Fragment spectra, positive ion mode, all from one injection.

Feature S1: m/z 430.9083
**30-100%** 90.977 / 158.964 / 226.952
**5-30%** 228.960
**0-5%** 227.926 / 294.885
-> Likely inorganic or metal-containing ion. Estimated probability 0.80. RT 0.3 min.

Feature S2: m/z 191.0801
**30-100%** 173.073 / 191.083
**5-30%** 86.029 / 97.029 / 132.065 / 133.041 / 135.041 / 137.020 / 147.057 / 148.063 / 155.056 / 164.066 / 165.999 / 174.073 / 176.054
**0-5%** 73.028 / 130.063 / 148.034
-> C10H11N2O2+; most likely C10H10N2O2 as [M+H]+. No structure assigned. RT 0.5 min.

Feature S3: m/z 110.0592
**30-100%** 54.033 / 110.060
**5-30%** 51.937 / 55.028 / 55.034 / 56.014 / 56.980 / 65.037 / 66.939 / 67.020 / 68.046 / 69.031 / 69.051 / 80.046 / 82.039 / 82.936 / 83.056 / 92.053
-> C6H8NO+; most likely C6H7NO as [M+H]+. No structure assigned. RT 0.5 min.

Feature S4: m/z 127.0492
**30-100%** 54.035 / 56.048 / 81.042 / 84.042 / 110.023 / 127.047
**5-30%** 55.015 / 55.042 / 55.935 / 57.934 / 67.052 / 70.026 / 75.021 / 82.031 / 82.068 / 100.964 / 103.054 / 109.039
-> Losses from the precursor: NH3 to 110.023, H2O to 109.039. Ranked ion formulas (unconfirmed): C5H7N2O2+ (39% of fragment height). Top candidate: [M+H]+ of C5H6N2O2. Under C5H7N2O2+: assigned ions: 110.023 C5H4NO2+, 109.039 C5H5N2O+, 56.048 C3H6N+, 54.035 C3H4N+. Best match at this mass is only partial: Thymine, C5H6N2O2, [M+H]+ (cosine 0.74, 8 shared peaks). RT 0.5 min.

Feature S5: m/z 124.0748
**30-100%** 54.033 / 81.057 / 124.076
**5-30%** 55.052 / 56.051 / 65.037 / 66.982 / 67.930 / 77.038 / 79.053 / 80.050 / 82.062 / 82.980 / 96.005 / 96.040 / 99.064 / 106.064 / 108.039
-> Ion formula C7H10NO+; adduct and structure open. RT 0.6 min.

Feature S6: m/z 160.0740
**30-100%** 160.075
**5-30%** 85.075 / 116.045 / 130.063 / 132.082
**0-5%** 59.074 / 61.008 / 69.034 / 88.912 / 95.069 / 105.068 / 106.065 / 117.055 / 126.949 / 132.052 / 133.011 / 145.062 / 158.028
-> Ion formula C10H10NO+; adduct and structure open. A better scan would help confirm this. RT 0.6 min.

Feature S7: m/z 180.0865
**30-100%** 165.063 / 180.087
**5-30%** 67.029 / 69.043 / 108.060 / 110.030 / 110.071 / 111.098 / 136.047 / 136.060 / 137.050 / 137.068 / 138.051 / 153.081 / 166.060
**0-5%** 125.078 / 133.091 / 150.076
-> Losses from the precursor: CH2O to 150.076. Small ions: 67.029 C3H3N2+. RT 0.7 min.

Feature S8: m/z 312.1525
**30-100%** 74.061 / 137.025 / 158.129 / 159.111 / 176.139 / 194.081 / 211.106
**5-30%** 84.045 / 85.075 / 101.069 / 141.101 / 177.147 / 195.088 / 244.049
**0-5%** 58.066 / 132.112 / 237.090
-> C14H22N3O5+; most likely C14H21N3O5 as [M+H]+. No structure assigned. Likely class: Carboxylic acids and derivatives. Estimated probability 0.78. RT 0.7 min.
Ranked candidates for C14H21N3O5 [M+H]+: CC(O)C(N)C(=O)NCCCNC(=O)c1cccc(O)c1O (in silico): 16%; other: 84%
Peaks: 58.066 C3H8N+; 74.061 C3H8NO+; 84.045 C4H6NO+; 85.075 C4H9N2+; 101.069 C4H9N2O+; 132.112 C5H14N3O+ (C9H8O4 lost); 141.101 C7H13N2O+ (C7H9NO4 lost); 158.129 C7H16N3O+ (C7H6O4 lost); 176.139 C7H18N3O2+ (C7H4O3 lost); 194.081 C10H12NO3+ (C4H10N2O2 lost); 211.106 C10H15N2O3+ (C4H7NO2 lost)

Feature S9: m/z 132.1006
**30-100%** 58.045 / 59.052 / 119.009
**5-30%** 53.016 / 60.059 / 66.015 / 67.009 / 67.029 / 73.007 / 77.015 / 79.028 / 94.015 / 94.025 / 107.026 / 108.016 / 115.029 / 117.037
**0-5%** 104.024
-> Ion formula C6H14NO2+; adduct and structure open. A better scan would help confirm this. Some main peaks are unassigned, so the spectrum may be mixed. RT 0.8 min.

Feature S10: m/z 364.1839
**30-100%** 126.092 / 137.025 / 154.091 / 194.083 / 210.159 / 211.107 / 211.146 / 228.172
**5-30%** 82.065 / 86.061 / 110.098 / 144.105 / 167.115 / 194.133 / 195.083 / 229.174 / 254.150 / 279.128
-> Small ions: 126.092 C7H12NO+, 86.061 C4H8NO+, 82.065 C5H8N+. RT 0.8 min.

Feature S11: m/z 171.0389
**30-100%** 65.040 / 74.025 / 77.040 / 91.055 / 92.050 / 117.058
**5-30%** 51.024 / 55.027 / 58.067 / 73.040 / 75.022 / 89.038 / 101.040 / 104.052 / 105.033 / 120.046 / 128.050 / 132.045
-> Small ions: 74.025 C2H4NO2+, 73.040 C2H5N2O+. RT 0.9 min.

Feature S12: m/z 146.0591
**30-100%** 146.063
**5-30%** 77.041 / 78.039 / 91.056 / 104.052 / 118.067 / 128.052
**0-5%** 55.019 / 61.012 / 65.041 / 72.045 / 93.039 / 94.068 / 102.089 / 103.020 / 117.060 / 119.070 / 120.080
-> Small ions: 72.045 C3H6NO+, 55.019 C3H3O+. RT 0.9 min.

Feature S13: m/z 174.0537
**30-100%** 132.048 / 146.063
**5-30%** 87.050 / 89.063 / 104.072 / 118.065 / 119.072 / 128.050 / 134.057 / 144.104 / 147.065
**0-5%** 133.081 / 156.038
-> Small ions: 128.050 C9H6N+, 118.065 C8H8N+. RT 0.9 min.

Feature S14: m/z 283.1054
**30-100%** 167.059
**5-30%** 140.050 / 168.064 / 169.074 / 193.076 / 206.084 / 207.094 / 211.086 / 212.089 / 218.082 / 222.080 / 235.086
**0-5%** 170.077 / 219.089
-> Ranked ion formulas (unconfirmed): C16H15N2O3+ (82% of fragment height). RT 1.0 min.

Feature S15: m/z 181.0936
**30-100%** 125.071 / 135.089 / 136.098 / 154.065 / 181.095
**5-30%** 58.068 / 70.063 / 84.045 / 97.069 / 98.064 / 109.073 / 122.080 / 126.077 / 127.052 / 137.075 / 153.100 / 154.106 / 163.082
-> Losses from the precursor: H2O to 163.082, CO to 153.100, CH2O2 to 135.089. Small ions: 122.080 C4H12NO3+, 84.045 C4H6NO+. RT 1.1 min.

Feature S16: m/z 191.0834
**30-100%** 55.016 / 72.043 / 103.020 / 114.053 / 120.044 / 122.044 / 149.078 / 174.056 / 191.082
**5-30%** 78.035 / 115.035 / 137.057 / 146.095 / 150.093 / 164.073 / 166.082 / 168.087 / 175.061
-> Losses from the precursor: HCN to 164.073. Small ions: 72.043 C3H6NO+. RT 1.1 min.

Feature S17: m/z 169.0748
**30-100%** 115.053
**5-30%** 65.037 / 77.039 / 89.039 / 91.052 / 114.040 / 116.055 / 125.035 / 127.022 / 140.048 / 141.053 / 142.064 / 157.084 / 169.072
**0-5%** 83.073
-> [M+H]+ of C11H8N2; best candidate, uncertain: Norharman, c1ccc2c(c1)[nH]c1cnccc12. Likely class: Indoles and derivatives. Estimated probability 0.57. RT 1.1 min.
Ranked candidates for C11H8N2 [M+H]+: Norharman, c1ccc2c(c1)[nH]c1cnccc12: 57%; 5-Carboline, c1ccc2c(c1)[nH]c1ccncc12: 5%; other: 38%
Peaks: 65.037 C5H5+ (C6H4N2 lost); 77.039 C6H5+ (C5H4N2 lost); 89.039 C7H5+ (C4H4N2 lost); 115.053 C9H7+ (C2H2N2 lost); 140.048 C10H6N+ (CH3N lost); 142.064 C10H8N+ (HCN lost)

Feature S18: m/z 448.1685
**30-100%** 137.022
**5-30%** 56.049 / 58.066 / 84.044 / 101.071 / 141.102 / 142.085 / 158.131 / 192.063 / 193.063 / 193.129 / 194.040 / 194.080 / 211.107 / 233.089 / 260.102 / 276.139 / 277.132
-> Tentative composition C21H26N3O8+. Estimated probability 0.58. RT 1.1 min.
Ranked candidates for C21H25N3O8 [M+H]+: Serratiochelin C, CC(OC(=O)c1cccc(O)c1O)C(N)C(=O)NCCCNC(=O)c1cccc(O)c1O: 38%; Serratiochelin B, CC(O)C(NC(=O)c1cccc(O)c1O)C(=O)NCCCNC(=O)c1cccc(O)c1O: 16%; other: 46%
Peaks: 56.049 C3H6N+; 58.066 C3H8N+; 84.044 C4H6NO+; 101.071 C4H9N2O+; 137.022 C7H5O3+; 141.102 C7H13N2O+; 142.085 C7H12NO2+; 193.063 C14H9O+; 194.040 C4H8N3O6+; 194.080 C10H12NO3+; 211.107 C10H15N2O3+; 260.102 C13H14N3O3+ (C8H12O5 lost); 276.139 C19H18NO+ (C2H8N2O7 lost); 277.132 C18H17N2O+ (C3H9NO7 lost)

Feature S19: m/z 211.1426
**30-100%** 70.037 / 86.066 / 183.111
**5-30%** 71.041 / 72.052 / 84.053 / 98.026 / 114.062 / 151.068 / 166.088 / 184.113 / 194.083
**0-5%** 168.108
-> Tentative composition C11H19N2O2+. RT 1.2 min.

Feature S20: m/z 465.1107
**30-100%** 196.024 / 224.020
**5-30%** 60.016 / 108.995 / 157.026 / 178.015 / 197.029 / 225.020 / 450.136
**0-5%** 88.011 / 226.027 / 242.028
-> Tentative composition C20H21N2O11+. A better scan would help confirm this. Estimated probability 0.73. RT 1.2 min.
Ranked candidates for C20H20N2O11 [M+H]+: 2,3-dihydroxy-N-benzoylserine dimer, O=C(NC(COC(=O)C(CO)NC(=O)c1cccc(O)c1O)C(=O)O)c1cccc(O)c1O: 24%; NC(CO)C(=O)OCC(C(=O)O)N(C(=O)c1cccc(O)c1O)C(=O)c1cccc(O)c1O: 6%; O=C(NC(CO)C(=O)N(C(=O)c1cccc(O)c1O)C(CO)C(=O)O)c1cccc(O)c1O: 5%; other: 65%
Peaks: 196.024 C8H6NO5+; 242.028 C9H8NO7+

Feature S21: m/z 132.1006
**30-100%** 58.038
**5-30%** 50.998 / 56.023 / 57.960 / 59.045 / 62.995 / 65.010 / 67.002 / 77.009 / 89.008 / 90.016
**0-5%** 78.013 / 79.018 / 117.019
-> Ion formula C6H14NO2+; adduct and structure open. A better scan would help confirm this. Some main peaks are unassigned, so the spectrum may be mixed. RT 1.2 min.

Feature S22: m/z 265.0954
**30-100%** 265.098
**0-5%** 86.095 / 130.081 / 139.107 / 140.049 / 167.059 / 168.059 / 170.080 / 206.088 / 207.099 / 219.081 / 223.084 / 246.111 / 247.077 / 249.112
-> Ion formula C16H13N2O2+; adduct and structure open. A better scan would help confirm this. RT 1.3 min.

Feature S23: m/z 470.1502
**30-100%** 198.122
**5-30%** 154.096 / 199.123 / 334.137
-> C21H25N3NaO8+; most likely C21H25N3O8 as [M+Na]+. No structure assigned. Another ion of the same compound would help confirm this. Estimated probability 0.90. RT 1.3 min.

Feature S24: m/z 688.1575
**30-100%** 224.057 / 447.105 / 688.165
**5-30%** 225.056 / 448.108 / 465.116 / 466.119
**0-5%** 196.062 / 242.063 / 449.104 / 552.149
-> C30H30N3O16+; most likely C30H29N3O16 as [M+H]+. No structure assigned. Likely class: Peptidomimetics. Estimated probability 0.75. RT 1.4 min.
Ranked candidates for C30H29N3O16 [M+H]+: apo-Enterobactin, O=C(NC(COC(=O)C(COC(=O)C(CO)NC(=O)c1cccc(O)c1O)NC(=O)c1cccc(O)c1O)C(=O)O)c1cccc(O)c1O: 43%; O=C(NC(CO)C(=O)OCC(NC(=O)c1cccc(O)c1O)C(=O)OC(=O)C(CO)NC(=O)c1cccc(O)c1O)c1cccc(O)c1O: 16%; other: 41%

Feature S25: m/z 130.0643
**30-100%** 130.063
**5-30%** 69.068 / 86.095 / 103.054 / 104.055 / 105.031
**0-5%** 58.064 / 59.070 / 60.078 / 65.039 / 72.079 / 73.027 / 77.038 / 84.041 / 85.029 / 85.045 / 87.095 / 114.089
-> Ion formula C9H8N+; adduct and structure open. A better scan would help confirm this. RT 1.4 min.

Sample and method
Organism: Antarctic bacteria
Instrument: Agilent QTOF
Sample: medium: R2YE; treatment: untreated control
Study: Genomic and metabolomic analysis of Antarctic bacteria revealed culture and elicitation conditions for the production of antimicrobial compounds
